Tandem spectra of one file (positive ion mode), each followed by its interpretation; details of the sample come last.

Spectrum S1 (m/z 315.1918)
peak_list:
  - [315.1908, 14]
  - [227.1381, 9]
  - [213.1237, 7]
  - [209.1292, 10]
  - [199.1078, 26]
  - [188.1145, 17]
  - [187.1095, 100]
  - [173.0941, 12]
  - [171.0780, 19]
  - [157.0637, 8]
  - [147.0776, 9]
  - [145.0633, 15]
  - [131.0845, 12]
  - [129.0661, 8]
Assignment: [M+H]+ of C20H26O3; a weak lead is CC(C)c1ccc2c(c1)C(=O)CC1C(C)(C(=O)O)CCCC21C or something close to it. A better scan would help confirm this. Retention time: 7.5 min.
Chance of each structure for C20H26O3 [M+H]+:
CC(C)c1ccc2c(c1)C(=O)CC1C(C)(C(=O)O)CCCC21C, p=0.43
CC(C)c1ccc2c(c1)C(=O)CC1C(C)(C)CCCC21C(=O)O, p=0.04
CC(C)c1ccc2c(c1)C(=O)CC1C(C)(OC=O)CCCC21C, p=0.03
CC(C)c1ccc2c(c1)CC(=O)C1C(C)(C(=O)O)CCCC21C, p=0.03
CC(C)c1ccc2c(c1)C(=O)CC1(C)C(C(=O)O)CCCC21C, p=0.03
other, p=0.44
Fragment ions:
131.0845: C10H11+
145.0633: C10H9O+
157.0637: C11H9O+
173.0941: C12H13O+
187.1095: C13H15O+

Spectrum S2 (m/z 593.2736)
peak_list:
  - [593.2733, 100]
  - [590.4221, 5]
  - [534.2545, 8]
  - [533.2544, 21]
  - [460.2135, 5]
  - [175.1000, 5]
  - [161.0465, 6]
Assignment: Tentative composition C32H42NaO9+. A better scan would help confirm this. Retention time: 10.1 min.

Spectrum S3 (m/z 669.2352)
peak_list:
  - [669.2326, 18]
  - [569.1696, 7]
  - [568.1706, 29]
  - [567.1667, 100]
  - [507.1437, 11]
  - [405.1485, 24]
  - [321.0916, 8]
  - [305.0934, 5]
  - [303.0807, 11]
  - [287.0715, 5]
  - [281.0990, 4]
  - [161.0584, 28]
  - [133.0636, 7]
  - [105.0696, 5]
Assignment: [M+Na]+ of C29H42O16; a weak lead is CC(=O)OCC1(O)C(OC(C)=O)CC2C(COC3OC(CO)C(O)C(OC(C)=O)C3OC(C)=O)=COC(OC(=O)CC(C)C)C21 or something close to it. Retention time: 5.7 min.
Chance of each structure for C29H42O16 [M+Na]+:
CC(=O)OCC1OC(OCC2=COC(OC(=O)CC(C)C)C3C2CC(OC(C)=O)C3(O)COC(C)=O)C(OC(C)=O)C(O)C1O, p=0.20
CC(=O)OCC1(O)C(OC(C)=O)CC2C(COC3OC(CO)C(O)C(OC(C)=O)C3OC(C)=O)=COC(OC(=O)CC(C)C)C21, p=0.11
other, p=0.69
Fragment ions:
105.0696: C8H9+
405.1485: C19H26NaO8+
507.1437: C22H28NaO12+
669.2326: C29H42NaO16+ (precursor)

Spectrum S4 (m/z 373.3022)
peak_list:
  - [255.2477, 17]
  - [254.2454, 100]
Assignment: [M+H]+ of C20H40N2O4; probably CCCCCCCCCCCCCC(=O)NCCN(CCO)CC(=O)O or a near isomer. Class: Carboxylic acids and derivatives. Retention time: 6.9 min.
Chance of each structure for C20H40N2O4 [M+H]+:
CCCCCCCCCCCCCC(=O)NCCN(CCO)CC(=O)O, p=0.81
other, p=0.19
Fragment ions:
254.2454: C16H32NO+

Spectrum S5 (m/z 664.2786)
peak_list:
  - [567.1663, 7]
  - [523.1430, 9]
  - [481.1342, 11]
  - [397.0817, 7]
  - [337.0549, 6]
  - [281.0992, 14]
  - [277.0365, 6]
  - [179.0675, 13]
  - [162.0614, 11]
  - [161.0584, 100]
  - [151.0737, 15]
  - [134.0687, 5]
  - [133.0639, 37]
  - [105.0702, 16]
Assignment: [M+NH4]+ of C29H42O16; a weak lead is CC(=O)OCC1(O)C(OC(C)=O)CC2C(COC3OC(CO)C(O)C(OC(C)=O)C3OC(C)=O)=COC(OC(=O)CC(C)C)C21 or something close to it. Class: Prenol lipids. Retention time: 5.7 min.
Chance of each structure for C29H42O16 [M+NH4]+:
CC(=O)OCC1(O)C(OC(C)=O)CC2C(COC3OC(CO)C(O)C(OC(C)=O)C3OC(C)=O)=COC(OC(=O)CC(C)C)C21, p=0.10
other, p=0.90
Fragment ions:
105.0702: C8H9+
133.0639: C9H9O+
151.0737: C9H11O2+
161.0584: C10H9O2+
337.0549: C15H13O9+
397.0817: C10H21O16+

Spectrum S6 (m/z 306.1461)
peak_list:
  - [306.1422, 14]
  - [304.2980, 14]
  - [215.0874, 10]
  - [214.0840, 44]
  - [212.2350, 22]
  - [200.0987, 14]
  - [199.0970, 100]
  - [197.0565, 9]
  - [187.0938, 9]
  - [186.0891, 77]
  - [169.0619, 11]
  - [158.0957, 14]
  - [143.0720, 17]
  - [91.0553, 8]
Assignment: C20H20NO2+; most likely C20H19NO2 as [M+H]+. No structure assigned. Class: Benzene and substituted derivatives. Retention time: 7.8 min.
Chance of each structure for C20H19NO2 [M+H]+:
2,4-bis(2-methylphenoxy)aniline, Cc1ccccc1Oc1ccc(N)c(Oc2ccccc2C)c1, p=0.28
2,4-bis(4-methylphenoxy)aniline, Cc1ccc(Oc2ccc(N)c(Oc3ccc(C)cc3)c2)cc1, p=0.03
other, p=0.69
Fragment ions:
91.0553: C7H7+
158.0957: C11H12N+
186.0891: C12H12NO+
214.0840: C13H12NO2+ loss of C7H8

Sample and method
Organism listed for the study: Homo sapiens
MS platform: maXis
Sample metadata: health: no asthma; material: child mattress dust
Dataset: Mattress Dust
Tags: asthma
MassIVE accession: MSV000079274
